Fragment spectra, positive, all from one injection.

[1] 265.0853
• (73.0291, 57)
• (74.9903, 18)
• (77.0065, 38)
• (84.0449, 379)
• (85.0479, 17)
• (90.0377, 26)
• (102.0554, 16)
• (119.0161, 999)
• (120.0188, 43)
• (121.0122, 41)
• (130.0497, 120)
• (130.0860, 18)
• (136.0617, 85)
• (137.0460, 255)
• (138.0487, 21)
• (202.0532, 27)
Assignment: [M+H]+ of C9H16N2O5S, probably Glutamyl-S-methylcysteine, CSCC(NC(=O)CCC(N)C(=O)O)C(=O)O. Retention 0.3 min.
Possible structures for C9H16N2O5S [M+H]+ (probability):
- Glutamyl-S-methylcysteine, CSCC(NC(=O)CCC(N)C(=O)O)C(=O)O (71%)
- other (29%)
Assigned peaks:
- 130.0497 C5H8NO3+
- 119.0161 C4H7O2S+
- 84.0449 C4H6NO+
- 73.0291 C3H5O2+

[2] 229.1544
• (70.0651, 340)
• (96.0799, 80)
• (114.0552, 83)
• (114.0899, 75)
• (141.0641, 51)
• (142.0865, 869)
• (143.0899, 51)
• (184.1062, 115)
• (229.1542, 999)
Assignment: Tentatively Tmap, CC(C(=O)N1CCCC1C(=O)[O-])[N+](C)(C)C (C11H21N2O3, [M]+). Class: Carboxylic acids and derivatives. Retention 0.4 min.
Possible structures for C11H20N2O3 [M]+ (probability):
- Tmap, CC(C(=O)N1CCCC1C(=O)[O-])[N+](C)(C)C (66%)
- other (34%)
Assigned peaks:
- 229.1542 C11H21N2O3+ precursor
- 142.0865 C7H12NO2+ (C4H9NO lost)
- 114.0552 C5H8NO2+
- 70.0651 C4H8N+

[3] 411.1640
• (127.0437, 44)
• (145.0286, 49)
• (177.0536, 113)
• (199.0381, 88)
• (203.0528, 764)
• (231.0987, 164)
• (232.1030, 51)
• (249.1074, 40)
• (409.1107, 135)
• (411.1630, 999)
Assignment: Best ion formula, uncertain: C18H28NaO9+. A better scan would help confirm this. Retention 3.3 min.
Assigned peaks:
- 411.1630 C18H28NaO9+ precursor
- 231.0987 C12H16NaO3+
- 203.0528 C6H12NaO6+
- 145.0286 C9H5O2+

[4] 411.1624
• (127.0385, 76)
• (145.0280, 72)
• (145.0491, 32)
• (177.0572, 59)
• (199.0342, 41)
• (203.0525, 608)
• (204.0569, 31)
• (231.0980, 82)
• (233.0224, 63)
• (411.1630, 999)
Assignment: Best ion formula, uncertain: C18H28NaO9+. Retention 3.3 min.
Assigned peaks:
- 411.1630 C18H28NaO9+ precursor
- 203.0525 C6H12NaO6+
- 145.0491 C6H9O4+
- 145.0280 C9H5O2+
- 127.0385 C6H7O3+

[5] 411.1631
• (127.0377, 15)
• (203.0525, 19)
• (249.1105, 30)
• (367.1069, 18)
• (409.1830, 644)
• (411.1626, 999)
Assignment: Ion C18H28NaO9+, likely [M+Na]+ of C18H28O9; structure open. Retention 3.5 min.

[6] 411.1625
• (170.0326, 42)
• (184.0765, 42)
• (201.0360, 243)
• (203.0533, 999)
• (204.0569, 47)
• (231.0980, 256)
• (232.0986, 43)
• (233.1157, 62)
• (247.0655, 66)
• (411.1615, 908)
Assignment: Ion C18H28NaO9+, likely [M+Na]+ of C18H28O9; structure open. A better scan would help confirm this. Retention 3.6 min.
Assigned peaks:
- 411.1615 C18H28NaO9+ precursor
- 233.1157 C12H18NaO3+
- 203.0533 C6H12NaO6+

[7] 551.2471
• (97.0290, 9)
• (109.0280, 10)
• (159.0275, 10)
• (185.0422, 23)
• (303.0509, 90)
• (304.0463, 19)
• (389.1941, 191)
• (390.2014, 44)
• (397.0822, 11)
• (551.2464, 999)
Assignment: Ion C26H40NaO11+, likely [M+Na]+ of C26H40O11; structure open. Retention 4.1 min.
Assigned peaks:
- 551.2464 C26H40NaO11+ precursor
- 390.2014 C20H31NaO6+•
- 389.1941 C20H30NaO6+
- 303.0509 C15H11O7+
- 185.0422 C6H10NaO5+
- 159.0275 C4H8NaO5+
- 109.0280 C6H5O2+
- 97.0290 C5H5O2+

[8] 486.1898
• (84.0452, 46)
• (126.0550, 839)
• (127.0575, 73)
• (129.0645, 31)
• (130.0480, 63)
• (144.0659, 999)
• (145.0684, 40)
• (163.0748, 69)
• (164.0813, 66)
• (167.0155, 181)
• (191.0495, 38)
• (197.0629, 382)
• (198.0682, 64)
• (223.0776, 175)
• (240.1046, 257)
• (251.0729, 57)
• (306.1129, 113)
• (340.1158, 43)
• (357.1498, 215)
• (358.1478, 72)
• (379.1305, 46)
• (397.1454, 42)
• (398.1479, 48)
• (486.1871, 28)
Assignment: Fragments with one fitting formula: 144.0659 C6H10NO3+, 126.0550 C6H8NO2+. No confident formula. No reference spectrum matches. Retention 4.2 min.

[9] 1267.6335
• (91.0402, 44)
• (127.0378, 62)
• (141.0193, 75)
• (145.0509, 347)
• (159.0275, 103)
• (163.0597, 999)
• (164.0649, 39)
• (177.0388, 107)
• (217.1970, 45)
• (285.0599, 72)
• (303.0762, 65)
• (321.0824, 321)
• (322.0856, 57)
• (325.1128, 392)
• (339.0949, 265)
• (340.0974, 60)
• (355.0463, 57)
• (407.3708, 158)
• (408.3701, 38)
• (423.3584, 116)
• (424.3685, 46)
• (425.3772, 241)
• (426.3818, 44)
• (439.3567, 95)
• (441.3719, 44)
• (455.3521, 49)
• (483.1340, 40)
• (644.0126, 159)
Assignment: Tentatively CC1(C)CCC2(C(=O)OC3OC(CO)C(O)C(O)C3O)CCC3(C)C(=CCC4C5(C)CCC(OC6OC(CO)C(O)C(OC7OC(CO)C(O)C(O)C7O)C6OC6OC(CO)C(O)C(O)C6OC6OC(CO)C(O)C(O)C6O)C(C)(C)C5CCC43C)C2C1 or a related isomer (C60H98O28, [M+H]+). Class: Prenol lipids. Retention 4.5 min.
Assigned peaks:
- 483.1340 C18H27O15+
- 455.3521 C30H47O3+
- 441.3719 C30H49O2+
- 439.3567 C30H47O2+
- 425.3772 C30H49O+
- 355.0463 C18H11O8+
- 325.1128 C12H21O10+
- 321.0824 C12H17O10+
- 285.0599 C12H13O8+
- 177.0388 C6H9O6+
- 163.0597 C6H11O5+
- 141.0193 C6H5O4+

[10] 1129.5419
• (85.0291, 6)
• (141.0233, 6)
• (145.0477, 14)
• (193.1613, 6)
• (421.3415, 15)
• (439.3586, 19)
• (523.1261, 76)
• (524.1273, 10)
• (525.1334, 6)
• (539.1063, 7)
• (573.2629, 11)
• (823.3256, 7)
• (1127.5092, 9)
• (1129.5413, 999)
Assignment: Best ion formula, uncertain: C53H86NaO24+. Retention 4.6 min.

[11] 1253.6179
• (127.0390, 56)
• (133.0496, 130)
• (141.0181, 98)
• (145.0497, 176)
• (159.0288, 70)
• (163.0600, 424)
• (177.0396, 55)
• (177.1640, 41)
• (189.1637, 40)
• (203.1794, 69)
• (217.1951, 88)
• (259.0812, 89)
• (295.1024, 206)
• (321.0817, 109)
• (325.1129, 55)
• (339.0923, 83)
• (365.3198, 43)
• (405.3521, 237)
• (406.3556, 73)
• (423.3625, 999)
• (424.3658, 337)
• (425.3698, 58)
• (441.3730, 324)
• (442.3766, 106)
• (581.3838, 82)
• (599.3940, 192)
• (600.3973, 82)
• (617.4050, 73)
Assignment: Tentatively CC1(C)CC(OC2OCC(O)C(O)C2OC2OC(CO)C(O)C(O)C2O)C2(C)CCC3(C)C(=CCC4C5(C)CCC(OC6OC(C(=O)O)C(O)C(O)C6OC6OC(CO)C(O)C(O)C6OC6OC(CO)C(O)C(O)C6O)C(C)(CO)C5CCC43C)C2C1 or a related isomer (C59H96O28, [M+H]+). Retention 4.6 min.
Assigned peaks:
- 441.3730 C30H49O2+
- 423.3625 C30H47O+
- 405.3521 C30H45+
- 365.3198 C27H41+
- 339.0923 C12H19O11+
- 325.1129 C12H21O10+
- 321.0817 C12H17O10+
- 295.1024 C11H19O9+
- 259.0812 C11H15O7+
- 217.1951 C16H25+
- 203.1794 C15H23+
- 189.1637 C14H21+
- 177.1640 C13H21+
- 177.0396 C6H9O6+
- 163.0600 C6H11O5+
- 159.0288 C6H7O5+
- 145.0497 C6H9O4+
- 141.0181 C6H5O4+
- 133.0496 C5H9O4+
- 127.0390 C6H7O3+

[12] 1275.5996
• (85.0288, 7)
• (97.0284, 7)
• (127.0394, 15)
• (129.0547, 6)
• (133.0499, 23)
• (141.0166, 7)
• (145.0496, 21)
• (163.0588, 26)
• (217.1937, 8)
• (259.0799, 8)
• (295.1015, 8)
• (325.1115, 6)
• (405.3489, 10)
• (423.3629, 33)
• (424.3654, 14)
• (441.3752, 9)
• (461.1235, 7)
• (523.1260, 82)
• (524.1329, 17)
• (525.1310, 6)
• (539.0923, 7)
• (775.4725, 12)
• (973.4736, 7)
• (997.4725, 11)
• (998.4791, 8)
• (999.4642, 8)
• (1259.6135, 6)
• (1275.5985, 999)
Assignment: Best ion formula, uncertain: C59H96NaO28+. A better scan would help confirm this. Retention 4.6 min.
Assigned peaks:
- 1275.5985 C59H96NaO28+ precursor
- 973.4736 C40H77O26+
- 775.4725 C36H71O17+
- 441.3752 C30H49O2+
- 423.3629 C30H47O+
- 325.1115 C10H22NaO10+
- 295.1015 C9H20NaO9+
- 259.0799 C9H16NaO7+
- 145.0496 C6H9O4+
- 141.0166 C4H6NaO4+
- 133.0499 C5H9O4+
- 129.0547 C6H9O3+
- 127.0394 C6H7O3+
- 97.0284 C5H5O2+
- 85.0288 C4H5O2+

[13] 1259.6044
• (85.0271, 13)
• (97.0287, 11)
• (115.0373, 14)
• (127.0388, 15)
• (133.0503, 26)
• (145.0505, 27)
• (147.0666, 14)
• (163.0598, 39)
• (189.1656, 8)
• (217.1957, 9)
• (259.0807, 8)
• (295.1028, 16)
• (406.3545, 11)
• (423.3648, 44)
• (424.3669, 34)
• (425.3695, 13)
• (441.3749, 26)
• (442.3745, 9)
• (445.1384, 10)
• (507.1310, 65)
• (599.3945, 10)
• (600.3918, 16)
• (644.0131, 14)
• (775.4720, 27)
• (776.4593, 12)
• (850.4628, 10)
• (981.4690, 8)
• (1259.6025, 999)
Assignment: Ion C59H96NaO27+, likely [M+Na]+ of C59H96O27; structure open. A better scan would help confirm this. Retention 4.7 min.
Possible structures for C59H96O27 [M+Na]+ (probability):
- Leonloside D, CC1OC(OC2C(CO)OC(OCC3OC(OC(=O)C45CCC(C)(C)CC4C4=CCC6C7(C)CCC(OC8OCC(OC9OC(CO)C(O)C(O)C9O)C(O)C8O)C(C)(CO)C7CCC6(C)C4(C)CC5)C(O)C(O)C3O)C(O)C2O)C(O)C(O)C1O (18%)
- Macranthoidin A, CC1OC(OC2C(OC3CCC4(C)C(CCC5(C)C4CC=C4C6CC(C)(C)CCC6(C(=O)OC6OC(COC7OC(CO)C(O)C(O)C7O)C(O)C(O)C6O)CCC45C)C3(C)CO)OCC(O)C2O)C(O)C(OC2OC(CO)C(O)C(O)C2O)C1O (10%)
- CC1OC(OC2C(OC3C(OC4CCC5(C)C(CCC6(C)C5CC=C5C7CC(C)(C)CC(OC8OCC(O)C(O)C8OC8OC(CO)C(O)C(O)C8O)C7(C)CCC56C)C4(C)CO)OC(C(=O)O)C(O)C3O)OC(CO)C(O)C2O)C(O)C(O)C1O (6%)
- CC1OC(OC2C(OC3C(OC4CC(C)(CO)C5CCC6(C)C(CC=C7C8CC(C)(C)CC(OC9OCC(O)C(O)C9OC9OC(CO)C(O)C(O)C9O)C8(C)CCC76C)C5(C)C4)OC(C(=O)O)C(O)C3O)OC(CO)C(O)C2O)C(O)C(O)C1O (5%)
- Cauloside G, CC1OC(OC2C(CO)OC(OCC3OC(OC(=O)C45CCC(C)(C)CC4C4=CCC6C7(C)CCC(OC8OCC(O)C(O)C8OC8OC(CO)C(O)C(O)C8O)C(C)(CO)C7CCC6(C)C4(C)CC5)C(O)C(O)C3O)C(O)C2O)C(O)C(O)C1O (3%)
- other (58%)
Assigned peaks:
- 1259.6025 C59H96NaO27+ precursor
- 776.4593 C39H68O15+•
- 775.4720 C36H71O17+
- 441.3749 C30H49O2+
- 424.3669 C28H49NaO+•
- 295.1028 C11H19O9+
- 259.0807 C11H15O7+
- 217.1957 C16H25+
- 163.0598 C6H11O5+
- 145.0505 C6H9O4+
- 133.0503 C5H9O4+
- 127.0388 C6H7O3+
- 115.0373 C3H8NaO3+
- 97.0287 C5H5O2+
- 85.0271 C2H6NaO2+

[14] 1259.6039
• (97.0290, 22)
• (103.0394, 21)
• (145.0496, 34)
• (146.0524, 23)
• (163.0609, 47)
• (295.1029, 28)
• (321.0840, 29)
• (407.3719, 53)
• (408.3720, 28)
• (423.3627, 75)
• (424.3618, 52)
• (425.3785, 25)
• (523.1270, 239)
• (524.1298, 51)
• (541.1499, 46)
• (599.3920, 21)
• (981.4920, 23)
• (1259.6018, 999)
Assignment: Best ion formula, uncertain: C59H96NaO27+. A better scan would help confirm this. Retention 4.7 min.

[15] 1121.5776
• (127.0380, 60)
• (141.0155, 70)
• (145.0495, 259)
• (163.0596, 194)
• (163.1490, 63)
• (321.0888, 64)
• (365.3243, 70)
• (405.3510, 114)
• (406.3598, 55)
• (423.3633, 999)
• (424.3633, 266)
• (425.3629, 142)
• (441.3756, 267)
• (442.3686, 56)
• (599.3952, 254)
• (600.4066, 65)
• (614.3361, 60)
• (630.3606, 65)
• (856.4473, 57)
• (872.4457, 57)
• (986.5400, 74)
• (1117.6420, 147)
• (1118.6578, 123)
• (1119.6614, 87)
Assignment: Tentatively Camellioside D, CC1(C)CCC2(CO)C(O)CC3(C)C(=CCC4C5(C)CCC(OC6OC(C(=O)O)C(O)C(OC7OC(CO)C(O)C(O)C7OC7OC(CO)C(O)C(O)C7O)C6OC6OC(CO)C(O)C(O)C6O)C(C)(C)C5CCC43C)C2C1 or a related isomer (C54H88O24, [M+H]+). Class: Prenol lipids. Retention 4.8 min.
Possible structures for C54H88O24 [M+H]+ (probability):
- Camellioside D, CC1(C)CCC2(CO)C(O)CC3(C)C(=CCC4C5(C)CCC(OC6OC(C(=O)O)C(O)C(OC7OC(CO)C(O)C(O)C7OC7OC(CO)C(O)C(O)C7O)C6OC6OC(CO)C(O)C(O)C6O)C(C)(C)C5CCC43C)C2C1 (7%)
- CC1(C)CC(OC2OC(CO)C(O)C(O)C2O)C2(C)CCC3(C)C(=CCC4C5(C)CCC(OC6OC(C(=O)O)C(O)C(O)C6OC6OC(CO)C(O)C(O)C6OC6OC(CO)C(O)C(O)C6O)C(C)(CO)C5CCC43C)C2C1 (in silico) (3%)
- other (90%)
Assigned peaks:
- 425.3629 C26H49O4+
- 423.3633 C30H47O+
- 405.3510 C30H45+
- 163.1490 C12H19+
- 163.0596 C6H11O5+
- 145.0495 C6H9O4+

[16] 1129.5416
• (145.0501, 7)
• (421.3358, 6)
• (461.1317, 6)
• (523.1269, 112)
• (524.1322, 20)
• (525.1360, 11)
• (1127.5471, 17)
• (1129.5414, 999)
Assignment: The ion is C53H86NaO24+. Another ion of the same compound would help confirm this. Retention 4.9 min.

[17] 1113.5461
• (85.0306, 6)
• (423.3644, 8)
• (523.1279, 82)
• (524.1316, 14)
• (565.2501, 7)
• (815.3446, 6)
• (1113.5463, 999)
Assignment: Best ion formula, uncertain: C53H86NaO23+. Retention 5.0 min.

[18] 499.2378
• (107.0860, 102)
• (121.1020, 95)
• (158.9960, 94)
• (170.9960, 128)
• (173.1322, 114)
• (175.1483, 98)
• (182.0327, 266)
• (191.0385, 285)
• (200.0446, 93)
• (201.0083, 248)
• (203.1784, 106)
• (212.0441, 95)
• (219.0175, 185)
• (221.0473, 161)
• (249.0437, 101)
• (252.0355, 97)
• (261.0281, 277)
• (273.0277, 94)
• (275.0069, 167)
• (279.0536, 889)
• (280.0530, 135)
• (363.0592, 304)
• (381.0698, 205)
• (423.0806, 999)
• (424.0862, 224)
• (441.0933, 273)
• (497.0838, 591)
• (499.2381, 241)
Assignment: Fragments with one fitting formula: 173.1322 C13H17+, 121.1020 C9H13+, 107.0860 C8H11+. No confident formula. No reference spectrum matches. Retention 5.8 min.

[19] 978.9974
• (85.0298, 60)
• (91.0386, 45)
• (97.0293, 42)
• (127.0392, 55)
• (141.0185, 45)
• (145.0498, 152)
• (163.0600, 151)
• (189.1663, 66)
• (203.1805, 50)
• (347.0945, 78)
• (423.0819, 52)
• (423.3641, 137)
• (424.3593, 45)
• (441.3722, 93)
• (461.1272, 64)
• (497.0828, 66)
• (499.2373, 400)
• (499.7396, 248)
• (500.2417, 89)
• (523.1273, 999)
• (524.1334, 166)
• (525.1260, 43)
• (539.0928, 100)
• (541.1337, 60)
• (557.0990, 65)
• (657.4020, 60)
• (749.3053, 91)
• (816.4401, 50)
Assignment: Fragments with one fitting formula: 145.0498 C6H9O4+, 127.0392 C6H7O3+. No confident formula. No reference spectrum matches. Retention 5.8 min.

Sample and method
Source given for the study: food metagenome
MS platform: maXis
Preparation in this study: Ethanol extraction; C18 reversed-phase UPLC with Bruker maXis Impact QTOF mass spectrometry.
Extract: ethanol
Material: food
Method: C18 RP-UPLC, Bruker maXis Impact QTOF
Title: ONR - Human Diet - QTOF
